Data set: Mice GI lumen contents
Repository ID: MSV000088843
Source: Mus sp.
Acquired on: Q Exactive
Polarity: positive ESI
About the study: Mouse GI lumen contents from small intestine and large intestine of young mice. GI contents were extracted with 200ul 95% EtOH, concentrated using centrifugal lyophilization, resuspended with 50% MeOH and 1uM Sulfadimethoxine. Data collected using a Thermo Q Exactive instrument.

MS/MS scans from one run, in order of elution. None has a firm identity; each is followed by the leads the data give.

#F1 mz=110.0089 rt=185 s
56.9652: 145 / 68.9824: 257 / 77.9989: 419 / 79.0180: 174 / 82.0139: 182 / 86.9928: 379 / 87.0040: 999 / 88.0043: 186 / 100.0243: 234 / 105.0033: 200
Reads as magnesium adduct ion (MgC3H4NO2+).

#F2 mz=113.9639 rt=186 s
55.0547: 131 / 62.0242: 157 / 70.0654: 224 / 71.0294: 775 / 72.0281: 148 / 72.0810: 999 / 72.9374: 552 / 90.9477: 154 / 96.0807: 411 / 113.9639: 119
Formula: undetermined. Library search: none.

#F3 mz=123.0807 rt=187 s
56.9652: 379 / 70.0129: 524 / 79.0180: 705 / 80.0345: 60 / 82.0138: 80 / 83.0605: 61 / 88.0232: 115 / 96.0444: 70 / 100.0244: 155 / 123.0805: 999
Ion C8H11O+, likely [M+H]+ of C8H10O; structure open.

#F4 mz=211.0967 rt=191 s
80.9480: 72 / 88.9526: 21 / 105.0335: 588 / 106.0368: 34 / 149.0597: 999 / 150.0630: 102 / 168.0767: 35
[M+H]+ of C11H14O4, probably 2-(2-Hydroxyethoxy)ethyl benzoate, O=C(OCCOCCO)c1ccccc1. Class: Benzene and substituted derivatives.
Fragment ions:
- 105.0335 C7H5O+ benzoyl
- 149.0597 C9H9O2+ (piece *CCOC(=O)c1ccccc1)
Chance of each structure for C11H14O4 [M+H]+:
- 2-(2-Hydroxyethoxy)ethyl benzoate, O=C(OCCOCCO)c1ccccc1 (0.75)
- something else (0.25)

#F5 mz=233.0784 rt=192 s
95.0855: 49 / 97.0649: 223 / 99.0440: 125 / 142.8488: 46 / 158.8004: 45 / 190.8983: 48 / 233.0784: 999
Best ion formula, uncertain: C11H14NaO4+.
Fragment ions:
- 95.0855 C7H11+
- 97.0649 C6H9O+
- 99.0440 C5H7O2+
- 233.0784 C11H14NaO4+ precursor
Chance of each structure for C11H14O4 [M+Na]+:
- bis(prop-2-enyl) 2-methylidenebutanedioate, C=CCOC(=O)CC(=C)C(=O)OCC=C (0.11)
- something else (0.89)

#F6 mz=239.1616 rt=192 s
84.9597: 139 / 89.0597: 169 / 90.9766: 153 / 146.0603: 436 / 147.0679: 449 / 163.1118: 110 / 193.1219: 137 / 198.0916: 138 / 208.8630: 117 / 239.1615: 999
Fragments with one fitting formula: 163.1118 C11H15O+, 89.0597 C4H9O2+. Formula: undetermined. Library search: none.

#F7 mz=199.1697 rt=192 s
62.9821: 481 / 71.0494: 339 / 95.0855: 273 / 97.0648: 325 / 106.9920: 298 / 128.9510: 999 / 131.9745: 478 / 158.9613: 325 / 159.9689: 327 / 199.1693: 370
Ion C12H23O2+, likely [M+H]+ of C12H22O2; structure open. Much of the strong signal is not assigned to this ion.

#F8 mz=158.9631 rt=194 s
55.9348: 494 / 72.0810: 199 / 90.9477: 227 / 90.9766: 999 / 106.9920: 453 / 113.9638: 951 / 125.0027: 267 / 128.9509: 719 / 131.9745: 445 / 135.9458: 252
Reads as inorganic or metal-containing ion.

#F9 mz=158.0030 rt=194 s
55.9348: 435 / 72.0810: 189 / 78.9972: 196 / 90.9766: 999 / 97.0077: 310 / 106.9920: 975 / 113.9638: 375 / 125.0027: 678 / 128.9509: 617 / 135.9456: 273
Formula: undetermined. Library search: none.

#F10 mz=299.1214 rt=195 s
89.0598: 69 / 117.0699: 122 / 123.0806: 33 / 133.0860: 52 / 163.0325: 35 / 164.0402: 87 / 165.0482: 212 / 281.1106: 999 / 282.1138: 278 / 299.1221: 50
Tentatively Cc1ccc2nc(SCC(C)(O)c3ccccc3)[nH]c2c1 (C17H18N2OS, [M+H]+). Class: Benzimidazoles.
Fragment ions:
- 117.0699 C9H9+
- 165.0482 C8H9N2S+
- 281.1106 C17H17N2S+ (loss of H2O)
- 299.1221 C17H19N2OS+ precursor
Chance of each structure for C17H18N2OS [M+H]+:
- Cc1ccc2nc(SCC(C)(O)c3ccccc3)[nH]c2c1 (0.59)
- something else (0.41)

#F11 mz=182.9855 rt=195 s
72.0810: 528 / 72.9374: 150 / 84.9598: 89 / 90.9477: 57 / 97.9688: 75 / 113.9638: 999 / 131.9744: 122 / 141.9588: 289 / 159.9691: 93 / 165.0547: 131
Reads as iron adduct ion (FeC5H7N2O2+).

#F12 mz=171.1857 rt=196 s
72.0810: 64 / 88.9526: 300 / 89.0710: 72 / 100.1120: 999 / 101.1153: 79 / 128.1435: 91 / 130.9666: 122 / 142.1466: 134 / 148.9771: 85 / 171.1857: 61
Ion C10H23N2+, likely [M+H]+ of C10H22N2; structure open.
Fragment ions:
- 72.0810 C4H10N+ (loss of C6H13N)
- 100.1120 C6H14N+ (loss of C4H9N)
- 128.1435 C8H18N+ (loss of C2H5N)
- 171.1857 C10H23N2+ precursor
Chance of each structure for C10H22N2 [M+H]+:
- N,N,N',N'-tetraethylethene-1,2-diamine, CCN(C=CN(CC)CC)CC (0.17)
- something else (0.83)

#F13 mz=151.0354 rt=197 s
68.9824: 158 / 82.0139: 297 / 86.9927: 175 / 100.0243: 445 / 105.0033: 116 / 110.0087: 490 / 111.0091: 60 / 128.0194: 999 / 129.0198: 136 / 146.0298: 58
Reads as magnesium adduct ion (MgC5H7N2O2+).

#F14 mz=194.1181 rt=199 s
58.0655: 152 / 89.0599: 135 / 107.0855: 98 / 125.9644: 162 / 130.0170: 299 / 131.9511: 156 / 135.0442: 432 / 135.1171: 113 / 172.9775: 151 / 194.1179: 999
Ion C11H16NO2+, likely [M+H]+ of C11H15NO2; structure open.

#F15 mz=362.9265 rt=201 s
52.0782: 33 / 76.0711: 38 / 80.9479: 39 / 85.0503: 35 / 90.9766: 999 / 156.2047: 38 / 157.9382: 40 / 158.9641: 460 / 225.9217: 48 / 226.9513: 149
Reads as salt cluster ion (C5H5O10Na6+).

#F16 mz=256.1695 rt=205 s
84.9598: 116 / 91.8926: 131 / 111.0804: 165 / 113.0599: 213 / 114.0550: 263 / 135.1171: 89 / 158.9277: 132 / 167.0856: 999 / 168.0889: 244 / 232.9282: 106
Best ion formula, uncertain: C17H22NO+. Much of the strong signal is not assigned to this ion.

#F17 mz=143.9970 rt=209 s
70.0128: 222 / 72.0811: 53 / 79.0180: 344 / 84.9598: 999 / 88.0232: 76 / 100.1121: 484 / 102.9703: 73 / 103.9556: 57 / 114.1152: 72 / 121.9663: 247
Reads as inorganic or metal-containing ion. This scan alone may not settle the call.

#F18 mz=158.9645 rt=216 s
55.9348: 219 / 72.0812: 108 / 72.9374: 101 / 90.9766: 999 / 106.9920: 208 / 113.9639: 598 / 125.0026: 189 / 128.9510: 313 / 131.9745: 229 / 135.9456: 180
Reads as inorganic or metal-containing ion.

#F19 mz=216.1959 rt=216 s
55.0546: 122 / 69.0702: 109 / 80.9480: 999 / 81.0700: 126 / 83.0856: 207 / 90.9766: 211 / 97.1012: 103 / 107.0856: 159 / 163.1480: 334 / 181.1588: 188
Composition C12H26NO2+; not identified further.
Fragment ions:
- 55.0546 C4H7+
- 69.0702 C5H9+
- 81.0700 C6H9+
- 83.0856 C6H11+
- 97.1012 C7H13+
- 107.0856 C8H11+
- 163.1480 C12H19+ (loss of 2 H2O + NH3)
- 181.1588 C12H21O+ (loss of H2O + NH3)

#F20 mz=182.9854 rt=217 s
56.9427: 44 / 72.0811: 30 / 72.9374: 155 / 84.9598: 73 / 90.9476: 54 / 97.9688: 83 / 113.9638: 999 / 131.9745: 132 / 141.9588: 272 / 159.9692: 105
Reads as inorganic or metal-containing ion.

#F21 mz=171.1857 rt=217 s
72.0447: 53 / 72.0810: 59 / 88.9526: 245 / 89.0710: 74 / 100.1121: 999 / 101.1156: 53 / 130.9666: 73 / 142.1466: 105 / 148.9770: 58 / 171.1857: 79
Ion C10H23N2+, likely [M+H]+ of C10H22N2; structure open.
Fragment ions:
- 72.0810 C4H10N+ (loss of C6H13N)
- 100.1121 C6H14N+ (loss of C4H9N)
- 171.1857 C10H23N2+ precursor
Chance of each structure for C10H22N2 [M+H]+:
- N,N,N',N'-tetraethylethene-1,2-diamine, CCN(C=CN(CC)CC)CC (0.17)
- something else (0.83)

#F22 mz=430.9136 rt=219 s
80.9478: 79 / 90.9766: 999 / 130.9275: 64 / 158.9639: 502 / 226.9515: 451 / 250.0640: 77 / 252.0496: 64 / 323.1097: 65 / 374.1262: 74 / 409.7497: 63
Reads as salt cluster ion (C6H6O12Na7+).

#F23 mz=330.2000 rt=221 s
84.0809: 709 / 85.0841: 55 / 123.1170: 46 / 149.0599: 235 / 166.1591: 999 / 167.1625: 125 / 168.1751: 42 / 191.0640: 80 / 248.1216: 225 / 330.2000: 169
Tentative formulas, best first: C19H28N3S+ (65% of fragment height). If C19H28N3S+: assigned ions: 248.1216 C13H18N3S+, 191.0640 C10H11N2S+, 168.1751 C11H22N+, 166.1591 C11H20N+, 123.1170 C9H15+, 84.0809 C5H10N+. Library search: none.

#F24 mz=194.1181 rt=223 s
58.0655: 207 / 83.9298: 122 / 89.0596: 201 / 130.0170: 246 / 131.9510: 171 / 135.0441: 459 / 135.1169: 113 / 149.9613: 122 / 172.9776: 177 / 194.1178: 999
Best ion formula, uncertain: C11H16NO2+. This scan alone may not settle the call.

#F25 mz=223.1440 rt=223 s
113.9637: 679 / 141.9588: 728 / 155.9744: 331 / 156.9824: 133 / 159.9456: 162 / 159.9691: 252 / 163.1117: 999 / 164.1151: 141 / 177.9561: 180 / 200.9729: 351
Best ion formula, uncertain: C12H19N2O2+. Much of the strong signal is not assigned to this ion.

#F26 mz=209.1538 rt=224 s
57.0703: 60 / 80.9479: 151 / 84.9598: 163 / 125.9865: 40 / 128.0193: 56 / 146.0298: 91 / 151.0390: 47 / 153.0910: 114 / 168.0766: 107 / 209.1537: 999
Composition C13H21O2+; not identified further. This scan alone may not settle the call.

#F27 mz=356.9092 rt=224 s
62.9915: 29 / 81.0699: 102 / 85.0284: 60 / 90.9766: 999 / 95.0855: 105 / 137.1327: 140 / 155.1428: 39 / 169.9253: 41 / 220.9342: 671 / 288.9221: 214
Fragments with one fitting formula: 137.1327 C10H17+, 95.0855 C7H11+, 85.0284 C4H5O2+, 81.0699 C6H9+. Formula: undetermined. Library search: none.

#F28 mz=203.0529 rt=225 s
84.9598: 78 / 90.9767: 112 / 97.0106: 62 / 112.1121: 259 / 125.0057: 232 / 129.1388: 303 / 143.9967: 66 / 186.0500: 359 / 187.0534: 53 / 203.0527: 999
[M+H]+ of C12H10OS, probably Diphenylsulfoxide, [O-][S+](c1ccccc1)c1ccccc1.

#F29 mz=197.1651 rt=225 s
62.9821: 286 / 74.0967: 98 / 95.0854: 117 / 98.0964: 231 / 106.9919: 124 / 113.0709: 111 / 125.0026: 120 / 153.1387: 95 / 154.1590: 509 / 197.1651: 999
Best ion formula, uncertain: C11H21N2O+. This spectrum alone may not be enough to confirm it.
Fragment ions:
- 74.0967 C4H12N+
- 95.0854 C7H11+
- 98.0964 C6H12N+ (loss of C5H9NO)
- 113.0709 C5H9N2O+ (loss of C6H12)
- 153.1387 C9H17N2+ (loss of C2H4O)
- 154.1590 C10H20N+ (loss of HNCO)
- 197.1651 C11H21N2O+ precursor

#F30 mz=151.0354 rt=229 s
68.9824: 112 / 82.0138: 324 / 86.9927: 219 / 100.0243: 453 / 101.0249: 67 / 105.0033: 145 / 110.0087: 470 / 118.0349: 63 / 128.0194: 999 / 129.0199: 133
Reads as magnesium adduct ion (MgC5H7N2O2+).

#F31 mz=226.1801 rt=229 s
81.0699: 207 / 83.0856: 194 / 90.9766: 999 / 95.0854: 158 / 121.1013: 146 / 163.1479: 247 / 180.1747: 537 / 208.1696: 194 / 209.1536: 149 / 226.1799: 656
Best ion formula, uncertain: C13H24NO2+.
Fragment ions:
- 81.0699 C6H9+
- 83.0856 C6H11+
- 95.0854 C7H11+
- 121.1013 C9H13+
- 163.1479 C12H19+ (loss of CH5NO2)
- 180.1747 C12H22N+ (loss of CH2O2)
- 208.1696 C13H22NO+ (loss of H2O)
- 209.1536 C13H21O2+ (loss of NH3)
- 226.1799 C13H24NO2+ precursor

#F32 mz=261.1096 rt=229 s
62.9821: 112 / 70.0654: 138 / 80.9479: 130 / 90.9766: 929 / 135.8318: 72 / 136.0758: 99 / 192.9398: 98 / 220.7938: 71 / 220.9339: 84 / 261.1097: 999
Fragments with one fitting formula: 136.0758 C8H10NO+, 70.0654 C4H8N+. Formula: undetermined. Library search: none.

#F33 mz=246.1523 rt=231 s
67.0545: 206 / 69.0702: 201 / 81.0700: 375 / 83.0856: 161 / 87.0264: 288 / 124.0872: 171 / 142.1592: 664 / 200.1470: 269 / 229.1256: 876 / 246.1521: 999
Tentatively 2-octyl-1,3-thiazolidine-4-carboxylic acid, CCCCCCCCC1NC(C(=O)O)CS1 (C12H23NO2S, [M+H]+). Class: Carboxylic acids and derivatives.
Fragment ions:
- 67.0545 C5H7+
- 69.0702 C5H9+
- 81.0700 C6H9+
- 83.0856 C6H11+
- 87.0264 C4H7S+
- 142.1592 C9H20N+
- 200.1470 C11H22NS+ (loss of CH2O2)
- 229.1256 C12H21O2S+ (loss of NH3)
- 246.1521 C12H24NO2S+ precursor
Chance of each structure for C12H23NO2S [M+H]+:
- 2-octyl-1,3-thiazolidine-4-carboxylic acid, CCCCCCCCC1NC(C(=O)O)CS1 (0.70)
- something else (0.30)

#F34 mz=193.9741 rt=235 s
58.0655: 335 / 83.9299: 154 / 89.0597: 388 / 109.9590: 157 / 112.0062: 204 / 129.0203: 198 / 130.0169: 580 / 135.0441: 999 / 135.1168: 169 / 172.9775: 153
Formula: undetermined. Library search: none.
